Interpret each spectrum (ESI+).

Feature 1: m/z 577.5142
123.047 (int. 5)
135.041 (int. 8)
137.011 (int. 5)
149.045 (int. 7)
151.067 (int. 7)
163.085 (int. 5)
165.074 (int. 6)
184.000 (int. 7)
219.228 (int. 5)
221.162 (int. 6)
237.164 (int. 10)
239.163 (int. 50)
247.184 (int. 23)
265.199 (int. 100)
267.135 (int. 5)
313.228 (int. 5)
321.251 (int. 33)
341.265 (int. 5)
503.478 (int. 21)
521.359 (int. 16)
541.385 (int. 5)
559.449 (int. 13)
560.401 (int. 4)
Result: Composition C37H69O4+; not identified further. A better scan would help confirm this. tR 32.4 min.

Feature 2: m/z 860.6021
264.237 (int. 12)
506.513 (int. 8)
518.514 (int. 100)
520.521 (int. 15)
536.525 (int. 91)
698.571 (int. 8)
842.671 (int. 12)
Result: Composition C46H86NO13+; not identified further. A better scan would help confirm this. tR 32.4 min.

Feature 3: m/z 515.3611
347.175 (int. 12) [C20H28O3P+ loss of C12H24]
403.237 (int. 100) [C24H36O3P+ loss of C8H16]
459.299 (int. 42) [C28H44O3P+ loss of C4H8]
515.361 (int. 5) [precursor]
Result: Tentatively Irgafos 38, CCOP(Oc1c(C)cc(C(C)(C)C)cc1C(C)(C)C)Oc1c(C)cc(C(C)(C)C)cc1C(C)(C)C or a related isomer (C32H51O3P, [M+H]+). Class: Benzene and substituted derivatives. tR 32.4 min.
Candidates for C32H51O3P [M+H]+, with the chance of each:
  Irgafos 38, CCOP(Oc1c(C)cc(C(C)(C)C)cc1C(C)(C)C)Oc1c(C)cc(C(C)(C)C)cc1C(C)(C)C: 0.21
  CCCCOP(Oc1ccc(C(C)(C)C)cc1C(C)(C)C)Oc1ccc(C(C)(C)C)cc1C(C)(C)C (in silico): 0.07
  tert-butyl bis(2,4-ditert-butylphenyl) phosphite, CC(C)(C)OP(Oc1ccc(C(C)(C)C)cc1C(C)(C)C)Oc1ccc(C(C)(C)C)cc1C(C)(C)C: 0.07
  not listed: 0.65

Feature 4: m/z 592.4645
104.106 (int. 100) [C5H14NO+]
184.072 (int. 22) [C5H15NO4P+]
298.308 (int. 5) [C19H40NO+]
592.466 (int. 30) [precursor]
Result: C32H67NO6P+; most likely C32H66NO6P as [M+H]+. No structure assigned. tR 32.5 min.

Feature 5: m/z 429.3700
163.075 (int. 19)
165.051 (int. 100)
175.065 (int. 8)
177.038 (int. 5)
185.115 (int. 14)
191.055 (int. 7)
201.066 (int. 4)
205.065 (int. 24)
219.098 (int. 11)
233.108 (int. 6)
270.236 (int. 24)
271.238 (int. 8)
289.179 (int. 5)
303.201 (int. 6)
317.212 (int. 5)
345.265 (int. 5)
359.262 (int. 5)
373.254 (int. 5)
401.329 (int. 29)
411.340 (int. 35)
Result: Ion formula probably C29H49O2+. A better scan would help confirm this. Some main peaks are unassigned, so the spectrum may be mixed. tR 32.5 min.

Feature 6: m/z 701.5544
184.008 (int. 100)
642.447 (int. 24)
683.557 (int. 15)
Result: Ion formula probably C39H78N2O6P+. A better scan would help confirm this. tR 32.5 min.

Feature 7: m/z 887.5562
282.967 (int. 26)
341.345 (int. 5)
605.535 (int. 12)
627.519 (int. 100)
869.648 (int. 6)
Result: C45H85NaO13P+; most likely C45H85O13P as [M+Na]+. No structure assigned. Class: Glycerophospholipids. A better scan would help confirm this. tR 32.6 min.

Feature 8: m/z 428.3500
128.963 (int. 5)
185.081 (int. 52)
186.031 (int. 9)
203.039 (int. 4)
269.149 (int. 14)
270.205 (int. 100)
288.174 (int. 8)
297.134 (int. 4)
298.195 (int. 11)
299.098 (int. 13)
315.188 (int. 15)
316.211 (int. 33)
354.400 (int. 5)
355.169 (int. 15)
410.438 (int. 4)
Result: Ion formula probably C28H46NO2+. A better scan would help confirm this. Some main peaks are unassigned, so the spectrum may be mixed. tR 32.7 min.

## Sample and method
Species: Homo sapiens
MS platform: LTQ Orbitrap Velos
Preparation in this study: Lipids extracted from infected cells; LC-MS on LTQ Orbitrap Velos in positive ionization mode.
Material: cells
Method: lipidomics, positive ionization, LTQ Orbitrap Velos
Strain: 2B4
Time: 12 h post-infection
Dose: MOI 5
Treatment: icSARS-CoV delta ORF6 mutant infection
Study: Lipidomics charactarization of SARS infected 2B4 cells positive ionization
